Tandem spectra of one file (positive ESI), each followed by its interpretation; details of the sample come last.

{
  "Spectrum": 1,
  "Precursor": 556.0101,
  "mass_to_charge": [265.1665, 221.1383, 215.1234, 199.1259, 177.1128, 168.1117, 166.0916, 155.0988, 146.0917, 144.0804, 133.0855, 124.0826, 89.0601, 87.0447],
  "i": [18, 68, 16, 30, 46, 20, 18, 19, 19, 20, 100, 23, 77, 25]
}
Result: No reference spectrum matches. No confident formula. By mass alone: 146.0917 C5H12N3O2+, 144.0804 C10H10N+, 89.0601 C4H9O2+, 87.0447 C4H7O2+. Often a marker: 89.0601 (polyethylene glycol unit); isomers are possible. Eluted at 233 s.

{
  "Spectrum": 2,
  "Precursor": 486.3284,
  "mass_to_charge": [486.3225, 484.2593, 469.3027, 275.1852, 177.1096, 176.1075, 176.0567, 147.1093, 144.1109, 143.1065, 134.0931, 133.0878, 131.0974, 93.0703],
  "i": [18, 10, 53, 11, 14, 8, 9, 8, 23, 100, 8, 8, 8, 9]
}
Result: Tentative composition C22H48NO10+. Another ion of the same compound would help confirm this. (p = 0.77). Eluted at 256 s.
Peaks:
- m/z 93.0703 C7H9+
- m/z 143.1065 C8H15O2+
- m/z 176.1075 C11H14NO+
- m/z 469.3027 C22H45O10+
- m/z 486.3225 C22H48NO10+ precursor

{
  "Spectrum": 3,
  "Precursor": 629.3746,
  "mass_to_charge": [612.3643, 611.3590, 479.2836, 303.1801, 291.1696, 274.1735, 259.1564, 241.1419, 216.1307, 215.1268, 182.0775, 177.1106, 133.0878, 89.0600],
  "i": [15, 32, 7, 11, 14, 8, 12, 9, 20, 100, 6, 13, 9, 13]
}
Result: C29H57O14+; most likely C29H56O14 as [M+H]+. No structure assigned. A better scan would help confirm this. (p = 0.73). Eluted at 236 s.
Possible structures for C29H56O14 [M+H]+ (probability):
- C#CCOCCOCCOCCOCCOCCOCCOCCOCCOCCOCCOCCOCCOCCO (0.27)
- not listed (0.73)
Peaks:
- m/z 89.0600 C4H9O2+
- m/z 215.1268 C11H19O4+
- m/z 241.1419 C13H21O4+
- m/z 303.1801 C15H27O6+
- m/z 479.2836 C23H43O10+

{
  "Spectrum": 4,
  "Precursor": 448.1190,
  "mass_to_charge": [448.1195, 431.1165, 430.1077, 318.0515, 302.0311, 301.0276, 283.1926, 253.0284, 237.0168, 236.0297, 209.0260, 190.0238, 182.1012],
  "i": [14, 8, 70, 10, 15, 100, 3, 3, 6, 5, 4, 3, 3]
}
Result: Tentative composition C17H20F6NO6+. (p = 0.57). Eluted at 254 s.
Peaks:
- m/z 430.1077 C17H18F6NO5+
- m/z 448.1195 C17H20F6NO6+ precursor

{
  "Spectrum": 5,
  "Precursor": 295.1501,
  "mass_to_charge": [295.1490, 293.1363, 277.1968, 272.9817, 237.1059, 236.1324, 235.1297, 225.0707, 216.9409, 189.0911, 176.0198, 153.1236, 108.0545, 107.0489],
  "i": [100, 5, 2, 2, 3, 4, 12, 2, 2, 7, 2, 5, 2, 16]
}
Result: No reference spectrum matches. No confident formula. Mass differences fit C2H4O2 to 235.1297. Eluted at 260 s.

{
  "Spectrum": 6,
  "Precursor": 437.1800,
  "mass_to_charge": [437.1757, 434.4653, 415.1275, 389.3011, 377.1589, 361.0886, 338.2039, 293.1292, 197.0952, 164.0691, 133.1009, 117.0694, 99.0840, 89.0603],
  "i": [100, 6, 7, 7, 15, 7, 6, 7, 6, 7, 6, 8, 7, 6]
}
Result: Tentative composition C20H30NaO9+. A better scan would help confirm this. Eluted at 251 s.

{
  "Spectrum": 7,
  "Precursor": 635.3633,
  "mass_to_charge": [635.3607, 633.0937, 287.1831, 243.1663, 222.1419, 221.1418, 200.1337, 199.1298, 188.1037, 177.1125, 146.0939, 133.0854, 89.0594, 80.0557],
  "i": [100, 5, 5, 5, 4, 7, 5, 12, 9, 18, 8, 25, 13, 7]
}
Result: Tentative composition C29H56NaO13+. Another ion of the same compound would help confirm this. (p = 0.75). Eluted at 250 s.
Peaks:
- m/z 89.0594 C4H9O2+
- m/z 177.1125 C8H17O4+
- m/z 199.1298 C9H20NaO3+
- m/z 287.1831 C13H28NaO5+
- m/z 635.3607 C29H56NaO13+ precursor

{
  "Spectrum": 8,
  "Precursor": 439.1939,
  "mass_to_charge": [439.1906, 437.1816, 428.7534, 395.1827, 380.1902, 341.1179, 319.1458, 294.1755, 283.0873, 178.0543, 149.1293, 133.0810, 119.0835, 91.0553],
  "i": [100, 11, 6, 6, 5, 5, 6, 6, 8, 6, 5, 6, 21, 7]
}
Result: Tentative composition C20H32NaO9+. A better scan would help confirm this. Eluted at 258 s.

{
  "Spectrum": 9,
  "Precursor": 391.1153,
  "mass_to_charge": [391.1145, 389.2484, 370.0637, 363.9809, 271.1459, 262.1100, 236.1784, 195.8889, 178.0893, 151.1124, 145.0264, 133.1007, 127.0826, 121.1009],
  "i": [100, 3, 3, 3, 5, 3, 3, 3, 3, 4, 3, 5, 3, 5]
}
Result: Ion formula C21H20NaO6+; adduct and structure open. Another ion of the same compound would help confirm this. Eluted at 246 s.

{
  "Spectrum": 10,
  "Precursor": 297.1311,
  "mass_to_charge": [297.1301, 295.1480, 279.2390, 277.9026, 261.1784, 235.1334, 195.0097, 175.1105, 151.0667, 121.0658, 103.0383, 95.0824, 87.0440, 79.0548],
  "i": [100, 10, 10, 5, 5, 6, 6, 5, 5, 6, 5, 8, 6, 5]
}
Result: Ion formula C13H22NaO6+; adduct and structure open. A better scan would help confirm this. Eluted at 256 s.

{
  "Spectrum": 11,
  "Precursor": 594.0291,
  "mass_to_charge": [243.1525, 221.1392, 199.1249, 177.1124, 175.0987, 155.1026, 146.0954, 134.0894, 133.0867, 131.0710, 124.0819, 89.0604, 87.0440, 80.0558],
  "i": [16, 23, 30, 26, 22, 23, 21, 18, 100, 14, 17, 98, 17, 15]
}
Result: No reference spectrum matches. No confident formula. By mass alone: 131.0710 C6H11O3+, 89.0604 C4H9O2+, 87.0440 C4H7O2+. Often a marker: 89.0604 (polyethylene glycol unit); isomers are possible. Eluted at 237 s.

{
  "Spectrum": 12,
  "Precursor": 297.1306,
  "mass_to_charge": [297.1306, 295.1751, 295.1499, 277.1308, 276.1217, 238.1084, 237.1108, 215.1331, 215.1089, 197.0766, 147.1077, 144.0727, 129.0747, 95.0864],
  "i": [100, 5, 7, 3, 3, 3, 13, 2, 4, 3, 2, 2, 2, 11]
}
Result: C13H22NaO6+; most likely C13H22O6 as [M+Na]+. No structure assigned. Eluted at 257 s.

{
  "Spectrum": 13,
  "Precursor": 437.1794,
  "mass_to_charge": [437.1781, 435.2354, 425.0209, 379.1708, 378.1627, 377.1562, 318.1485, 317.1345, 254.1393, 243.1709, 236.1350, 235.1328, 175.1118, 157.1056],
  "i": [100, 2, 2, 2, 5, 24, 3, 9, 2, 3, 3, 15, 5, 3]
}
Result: C20H30NaO9+; most likely C20H30O9 as [M+Na]+. No structure assigned. A better scan would help confirm this. (p = 0.90). Eluted at 254 s.
Peaks:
- m/z 175.1118 C12H15O+
- m/z 235.1328 C14H19O3+
- m/z 243.1709 C15H24NaO+
- m/z 317.1345 C16H22NaO5+
- m/z 377.1562 C18H26NaO7+
- m/z 378.1627 C18H27NaO7+•
- m/z 379.1708 C18H28NaO7+
- m/z 437.1781 C20H30NaO9+ precursor

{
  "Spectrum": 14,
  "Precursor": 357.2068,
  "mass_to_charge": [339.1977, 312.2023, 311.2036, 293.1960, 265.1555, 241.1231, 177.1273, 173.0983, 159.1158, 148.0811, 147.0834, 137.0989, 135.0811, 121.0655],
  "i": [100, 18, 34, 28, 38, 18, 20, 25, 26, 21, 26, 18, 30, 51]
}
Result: Ion formula C22H29O4+; adduct and structure open. A better scan would help confirm this. Eluted at 248 s.

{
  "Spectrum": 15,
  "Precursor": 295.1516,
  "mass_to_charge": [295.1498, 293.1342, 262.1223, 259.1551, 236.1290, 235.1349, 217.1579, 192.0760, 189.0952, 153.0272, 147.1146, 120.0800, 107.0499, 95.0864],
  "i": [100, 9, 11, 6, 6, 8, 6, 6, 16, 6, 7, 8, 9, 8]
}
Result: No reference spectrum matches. No confident formula. By mass alone: 120.0800 C8H10N+, 95.0864 C7H11+. Often a marker: 120.0800 (phenylalanine immonium); isomers are possible. Eluted at 259 s.

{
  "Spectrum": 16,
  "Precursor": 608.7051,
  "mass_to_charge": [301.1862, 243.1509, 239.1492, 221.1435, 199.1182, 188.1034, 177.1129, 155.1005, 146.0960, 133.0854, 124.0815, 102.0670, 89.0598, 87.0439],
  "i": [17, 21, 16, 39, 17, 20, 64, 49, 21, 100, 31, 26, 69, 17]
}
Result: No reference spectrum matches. No confident formula. By mass alone: 146.0960 C10H12N+, 89.0598 C4H9O2+, 87.0439 C4H7O2+. Often a marker: 89.0598 (polyethylene glycol unit); isomers are possible. Eluted at 238 s.

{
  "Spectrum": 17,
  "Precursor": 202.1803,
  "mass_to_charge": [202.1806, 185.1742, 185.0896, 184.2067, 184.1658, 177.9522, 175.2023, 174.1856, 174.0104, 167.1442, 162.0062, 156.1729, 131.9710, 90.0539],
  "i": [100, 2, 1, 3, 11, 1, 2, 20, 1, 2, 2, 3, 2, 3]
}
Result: Ion formula C11H24NO2+; adduct and structure open. A better scan would help confirm this. Eluted at 261 s.

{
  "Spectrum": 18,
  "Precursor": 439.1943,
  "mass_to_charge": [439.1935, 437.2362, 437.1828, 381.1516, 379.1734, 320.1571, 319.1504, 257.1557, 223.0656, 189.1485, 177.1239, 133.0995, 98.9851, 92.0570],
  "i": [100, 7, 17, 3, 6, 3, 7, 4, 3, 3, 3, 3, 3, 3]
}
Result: Tentative composition C20H32NaO9+. Eluted at 259 s.

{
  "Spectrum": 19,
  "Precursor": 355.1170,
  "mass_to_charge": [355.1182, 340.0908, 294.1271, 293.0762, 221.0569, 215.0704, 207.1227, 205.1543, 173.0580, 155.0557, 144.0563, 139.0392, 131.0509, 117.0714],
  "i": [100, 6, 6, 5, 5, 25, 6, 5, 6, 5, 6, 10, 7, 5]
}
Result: Tentative composition C20H19O6+. A better scan would help confirm this. Eluted at 244 s.

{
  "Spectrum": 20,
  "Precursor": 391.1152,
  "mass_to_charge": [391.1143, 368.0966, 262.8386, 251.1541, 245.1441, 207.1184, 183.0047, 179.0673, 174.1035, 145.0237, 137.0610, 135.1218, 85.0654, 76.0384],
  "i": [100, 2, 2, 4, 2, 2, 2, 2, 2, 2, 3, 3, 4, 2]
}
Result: Ion formula C21H20NaO6+; adduct and structure open. Another ion of the same compound would help confirm this. Eluted at 247 s.

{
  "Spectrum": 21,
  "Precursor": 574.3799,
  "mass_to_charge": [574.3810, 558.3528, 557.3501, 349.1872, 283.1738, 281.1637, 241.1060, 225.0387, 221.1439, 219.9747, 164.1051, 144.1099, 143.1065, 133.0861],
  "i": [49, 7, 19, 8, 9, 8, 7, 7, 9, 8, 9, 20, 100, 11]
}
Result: Tentative composition C26H56NO12+. (p = 0.87). Eluted at 261 s.
Peaks:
- m/z 143.1065 C8H15O2+
- m/z 225.0387 C10H9O6+
- m/z 241.1060 C12H17O5+
- m/z 283.1738 C12H27O7+
- m/z 557.3501 C26H53O12+
- m/z 574.3810 C26H56NO12+ precursor

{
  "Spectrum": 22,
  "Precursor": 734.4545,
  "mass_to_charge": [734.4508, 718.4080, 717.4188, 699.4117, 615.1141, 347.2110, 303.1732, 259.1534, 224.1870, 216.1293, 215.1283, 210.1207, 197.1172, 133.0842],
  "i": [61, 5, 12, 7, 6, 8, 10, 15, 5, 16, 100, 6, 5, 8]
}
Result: C33H68NO16+; most likely C33H64O16 as [M+NH4]+. No structure assigned. A better scan would help confirm this. (p = 0.81). Eluted at 239 s.
Peaks:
- m/z 197.1172 C11H17O3+
- m/z 215.1283 C11H19O4+
- m/z 259.1534 C13H23O5+
- m/z 303.1732 C22H23O+
- m/z 699.4117 C33H63O15+
- m/z 734.4508 C33H68NO16+ precursor

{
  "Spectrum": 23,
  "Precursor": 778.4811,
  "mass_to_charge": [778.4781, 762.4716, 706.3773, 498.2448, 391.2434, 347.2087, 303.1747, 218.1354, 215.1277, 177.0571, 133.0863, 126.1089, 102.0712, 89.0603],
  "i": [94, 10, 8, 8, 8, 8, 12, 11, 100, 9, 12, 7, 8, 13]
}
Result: C35H72NO17+; most likely C35H68O17 as [M+NH4]+. No structure assigned. A better scan would help confirm this. (p = 0.90). Eluted at 241 s.
Possible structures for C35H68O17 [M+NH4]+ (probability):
- O=C(O)CCCCCCCC(=O)OCCOCCOCCOCCOCCOCCOCCOCCOCCOCCOCCOCCOCCO (in silico) (0.17)
- not listed (0.83)
Peaks:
- m/z 89.0603 C4H9O2+
- m/z 215.1277 C11H19O4+
- m/z 303.1747 C22H23O+
- m/z 391.2434 C30H31+
- m/z 778.4781 C35H72NO17+ precursor

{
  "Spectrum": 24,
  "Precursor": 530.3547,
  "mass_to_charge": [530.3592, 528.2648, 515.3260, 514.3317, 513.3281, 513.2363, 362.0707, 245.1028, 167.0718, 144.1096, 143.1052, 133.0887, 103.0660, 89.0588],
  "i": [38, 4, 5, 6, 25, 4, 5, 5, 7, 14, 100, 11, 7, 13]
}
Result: Ion formula C24H52NO11+; adduct and structure open. A better scan would help confirm this. Eluted at 258 s.

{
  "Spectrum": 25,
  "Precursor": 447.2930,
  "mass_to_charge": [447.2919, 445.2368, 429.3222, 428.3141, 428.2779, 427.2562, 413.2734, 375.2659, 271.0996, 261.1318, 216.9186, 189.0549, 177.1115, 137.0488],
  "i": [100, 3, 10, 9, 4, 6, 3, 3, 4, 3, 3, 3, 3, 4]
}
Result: Tentative composition C21H44NaO8+. Another ion of the same compound would help confirm this. Eluted at 243 s.

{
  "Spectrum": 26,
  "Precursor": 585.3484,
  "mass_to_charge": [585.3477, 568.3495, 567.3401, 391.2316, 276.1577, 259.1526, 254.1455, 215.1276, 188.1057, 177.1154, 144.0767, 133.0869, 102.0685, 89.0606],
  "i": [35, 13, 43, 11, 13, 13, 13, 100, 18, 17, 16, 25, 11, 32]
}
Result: C27H53O13+; most likely C27H52O13 as [M+H]+. No structure assigned. (p = 0.72). Eluted at 233 s.
Possible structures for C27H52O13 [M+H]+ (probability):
- O=C(O)CCCCCCCC(=O)OCCOCCOCCOCCOCCOCCOCCOCCOCCO (in silico) (0.10)
- C#CCOCCOCCOCCOCCOCCOCCOCCOCCOCCOCCOCCOCCO (0.06)
- not listed (0.84)
Peaks:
- m/z 89.0606 C4H9O2+
- m/z 215.1276 C11H19O4+
- m/z 259.1526 C13H23O5+
- m/z 391.2316 C19H35O8+
- m/z 567.3401 C27H51O12+
- m/z 585.3477 C27H53O13+ precursor

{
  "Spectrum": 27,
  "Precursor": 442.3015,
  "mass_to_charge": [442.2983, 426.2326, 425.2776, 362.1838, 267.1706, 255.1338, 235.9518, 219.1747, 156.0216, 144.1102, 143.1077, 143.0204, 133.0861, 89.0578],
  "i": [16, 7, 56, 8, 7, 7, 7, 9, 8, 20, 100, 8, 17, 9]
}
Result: Tentative composition C20H44NO9+. A better scan would help confirm this. Eluted at 253 s.

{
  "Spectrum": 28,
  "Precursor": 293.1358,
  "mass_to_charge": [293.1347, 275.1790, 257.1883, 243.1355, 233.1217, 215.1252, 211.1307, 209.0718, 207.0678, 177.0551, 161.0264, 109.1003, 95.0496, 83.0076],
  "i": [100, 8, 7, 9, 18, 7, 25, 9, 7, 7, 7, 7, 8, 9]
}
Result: Tentative composition C14H22NaO5+. A better scan would help confirm this. Eluted at 253 s.

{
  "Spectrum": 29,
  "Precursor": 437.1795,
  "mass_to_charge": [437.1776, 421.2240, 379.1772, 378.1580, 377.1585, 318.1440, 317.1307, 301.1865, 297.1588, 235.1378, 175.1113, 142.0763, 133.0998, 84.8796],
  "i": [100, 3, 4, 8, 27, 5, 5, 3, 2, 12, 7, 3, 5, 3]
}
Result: Ion formula C20H30NaO9+; adduct and structure open. A better scan would help confirm this. (p = 0.91). Eluted at 255 s.
Peaks:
- m/z 175.1113 C12H15O+
- m/z 379.1772 C20H27O7+
- m/z 437.1776 C20H30NaO9+ precursor

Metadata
Organism or sample type: Homo sapiens
Mass spectrometer: maXis
Preparation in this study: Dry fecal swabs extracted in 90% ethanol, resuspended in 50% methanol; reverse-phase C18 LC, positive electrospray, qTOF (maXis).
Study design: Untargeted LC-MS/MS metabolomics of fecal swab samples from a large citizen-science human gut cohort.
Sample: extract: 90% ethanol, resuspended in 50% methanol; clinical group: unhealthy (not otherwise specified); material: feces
Project: AmericanGut3K dataset
